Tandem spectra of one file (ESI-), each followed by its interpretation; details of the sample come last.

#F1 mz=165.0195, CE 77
>25%: 121.0297 [C7H5O2- (loss of CO2)]. 5-25%: 94.1811	80.6006	43.6697.
ID: Likely formula C8H6O4 ([M-H]-, ion C8H5O4-). This scan alone may not settle the call. Elutes at 1005 s.

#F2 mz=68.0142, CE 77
>25%: 68.0143 [C3H2NO- (precursor)]	50.0038 [C3N- (loss of H2O)]. 5-25%: 62.3897	40.5448.
ID: Likely formula C3H3NO ([M-H]-, ion C3H2NO-). This scan alone may not settle the call. Elutes at 1004 s.

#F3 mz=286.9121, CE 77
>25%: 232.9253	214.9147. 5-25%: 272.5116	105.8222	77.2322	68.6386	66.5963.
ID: Reads as inorganic or metal-containing ion. This scan alone may not settle the call. Elutes at 1005 s.

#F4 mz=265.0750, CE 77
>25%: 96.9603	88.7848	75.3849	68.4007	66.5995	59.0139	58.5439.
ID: Tentative composition C10H17O6S-. This scan alone may not settle the call. Some main peaks are unassigned, so the spectrum may be mixed. Elutes at 1002 s.

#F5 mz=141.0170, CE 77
>25%: 59.0139 [C2H3O2- (loss of C2H3NaO2)]. <5%: 100.4394	45.4774.
ID: The ion is C4H6NaO4-. Another ion of the same compound would help confirm this. Elutes at 1003 s.

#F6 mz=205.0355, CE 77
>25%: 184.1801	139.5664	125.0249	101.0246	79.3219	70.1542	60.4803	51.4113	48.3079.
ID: Likely formula C7H10O7 ([M-H]-, ion C7H9O7-). Some main peaks are unassigned, so the spectrum may be mixed. Elutes at 1002 s.

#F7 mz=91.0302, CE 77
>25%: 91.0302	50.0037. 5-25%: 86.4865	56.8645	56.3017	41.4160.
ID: The ion is C5H3N2-. This scan alone may not settle the call. Elutes at 1005 s.

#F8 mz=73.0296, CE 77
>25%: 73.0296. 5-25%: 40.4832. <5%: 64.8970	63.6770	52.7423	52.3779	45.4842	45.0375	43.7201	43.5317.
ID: The ion is C3H5O2-. Elutes at 1004 s.

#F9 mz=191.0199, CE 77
>25%: 111.0090 [C5H3O3- (loss of CH4O4)]	87.0090 [C3H3O3-]	85.0299 [C4H5O2-]. 5-25%: 46.1176.
ID: [M-H]- of C6H8O7; probably Citric acid, O=C(O)CC(O)(CC(=O)O)C(=O)O or a near isomer. Class: Carboxylic acids and derivatives. Elutes at 1007 s.
Possible structures for C6H8O7 [M-H]- (probability): Citric acid, O=C(O)CC(O)(CC(=O)O)C(=O)O, p=0.45; something else, p=0.55

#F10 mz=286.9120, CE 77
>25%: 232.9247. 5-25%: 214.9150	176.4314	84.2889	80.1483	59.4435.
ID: Reads as inorganic or metal-containing ion. This scan alone may not settle the call. Elutes at 1001 s.

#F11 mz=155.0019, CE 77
>25%: 117.8638	103.1097	76.9703 [CHO2S- (loss of C2H6O3)]	59.0138 [C2H3O2- (loss of CH4O3S)].
ID: Tentative composition C3H7O5S-. Elutes at 1005 s.

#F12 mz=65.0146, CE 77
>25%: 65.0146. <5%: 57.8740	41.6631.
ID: The ion is C3HN2-. This scan alone may not settle the call. Elutes at 1004 s.

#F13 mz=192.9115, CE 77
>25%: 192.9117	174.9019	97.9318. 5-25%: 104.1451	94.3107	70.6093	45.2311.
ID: Reads as inorganic or metal-containing ion. This scan alone may not settle the call. Elutes at 1004 s.

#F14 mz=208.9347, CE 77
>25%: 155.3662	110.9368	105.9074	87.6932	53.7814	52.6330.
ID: Tentative composition C5H3Cl2N2OS-. This scan alone may not settle the call. Some main peaks are unassigned, so the spectrum may be mixed. Elutes at 1002 s.

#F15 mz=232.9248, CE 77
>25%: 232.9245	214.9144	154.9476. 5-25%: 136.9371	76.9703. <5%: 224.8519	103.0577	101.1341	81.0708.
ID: Reads as inorganic or metal-containing ion. Elutes at 1002 s.

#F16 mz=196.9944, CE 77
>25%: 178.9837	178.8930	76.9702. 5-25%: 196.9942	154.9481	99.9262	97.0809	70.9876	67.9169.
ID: Reads as inorganic or metal-containing ion. Elutes at 1002 s.

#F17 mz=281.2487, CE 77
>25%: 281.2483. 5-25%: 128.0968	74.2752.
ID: The ion is C18H33O2-. This scan alone may not settle the call. Elutes at 1003 s.

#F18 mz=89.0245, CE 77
>25%: 89.0245 [C3H5O3- (precursor)]	43.0189 [C2H3O- (loss of CH2O2)]. 5-25%: 72.1261	57.7592	53.8482	41.0035 [C2HO- (loss of CH4O2)].
ID: The ion is C3H5O3-. Elutes at 1005 s.

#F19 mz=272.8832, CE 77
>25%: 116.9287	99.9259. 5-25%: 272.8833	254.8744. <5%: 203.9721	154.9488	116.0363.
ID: Reads as inorganic or metal-containing ion. This scan alone may not settle the call. Elutes at 1006 s.

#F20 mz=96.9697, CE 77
>25%: 96.9697 [CH2ClO3- (precursor)]	78.9592 [CClO2- (loss of H2O)]. 5-25%: 85.3672	46.6533.
ID: Tentative composition CH2ClO3-. This scan alone may not settle the call. Elutes at 1006 s.
Possible structures for CH3ClO3 [M-H]- (probability): chloromethanetriol, OC(O)(O)Cl, p=0.21; something else, p=0.79

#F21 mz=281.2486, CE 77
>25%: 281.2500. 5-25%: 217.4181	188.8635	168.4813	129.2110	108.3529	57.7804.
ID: Tentative composition C18H33O2-. This scan alone may not settle the call. Elutes at 1007 s.

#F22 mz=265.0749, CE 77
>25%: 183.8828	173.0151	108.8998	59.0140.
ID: The ion is C10H17O6S-. This scan alone may not settle the call. Elutes at 1005 s.

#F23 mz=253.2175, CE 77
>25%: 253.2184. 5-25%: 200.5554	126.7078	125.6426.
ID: The ion is C16H29O2-. This scan alone may not settle the call. The spectrum may be mixed. Elutes at 1004 s.

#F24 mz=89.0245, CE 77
>25%: 89.0246 [C3H5O3- (precursor)]	43.0189 [C2H3O- (loss of CH2O2)]. 5-25%: 83.6294	73.4511	67.4000	48.0979.
ID: The ion is C3H5O3-. This scan alone may not settle the call. Elutes at 1001 s.

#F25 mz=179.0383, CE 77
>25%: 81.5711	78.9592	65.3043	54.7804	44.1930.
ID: Reads as inorganic or metal-containing ion. This scan alone may not settle the call. Elutes at 1007 s.

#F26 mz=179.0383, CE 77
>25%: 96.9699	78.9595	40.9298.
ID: Reads as inorganic or metal-containing ion. Elutes at 1004 s.

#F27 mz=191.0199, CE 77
>25%: 111.0090 [C5H3O3- (loss of CH4O4)]	104.9965	87.0087 [C3H3O3-]	65.7319	60.3041	56.3180.
ID: [M-H]- of C6H8O7; a weak lead is Citric acid, O=C(O)CC(O)(CC(=O)O)C(=O)O or something close to it. Elutes at 1003 s.
Possible structures for C6H8O7 [M-H]- (probability): Citric acid, O=C(O)CC(O)(CC(=O)O)C(=O)O, p=0.41; Glucaro-1,4-lactone, O=C1OC(C(O)C(=O)O)C(O)C1O, p=0.11; 4,5,6-trihydroxy-3-oxooxane-2-carboxylic acid, O=C(O)C1OC(O)C(O)C(O)C1=O, p=0.06; something else, p=0.42

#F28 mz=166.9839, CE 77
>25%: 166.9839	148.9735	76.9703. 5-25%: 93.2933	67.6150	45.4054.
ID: Reads as inorganic or metal-containing ion. Elutes at 1003 s.

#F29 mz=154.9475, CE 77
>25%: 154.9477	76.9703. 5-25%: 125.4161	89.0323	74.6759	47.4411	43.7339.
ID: Tentative composition C2H3O4S2-. This scan alone may not settle the call. The spectrum may be mixed. Elutes at 1007 s.

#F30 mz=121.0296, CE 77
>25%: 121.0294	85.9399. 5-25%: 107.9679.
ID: The ion is C7H5O2-. This scan alone may not settle the call. Elutes at 1005 s.

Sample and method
Sample origin: Escherichia coli
MS platform: Thermo Orbitrap Exploris 240
Strain: clinical isolate
Dose: 4x MIC
Time: 0 h
Material: bacterial cell pellet
Project: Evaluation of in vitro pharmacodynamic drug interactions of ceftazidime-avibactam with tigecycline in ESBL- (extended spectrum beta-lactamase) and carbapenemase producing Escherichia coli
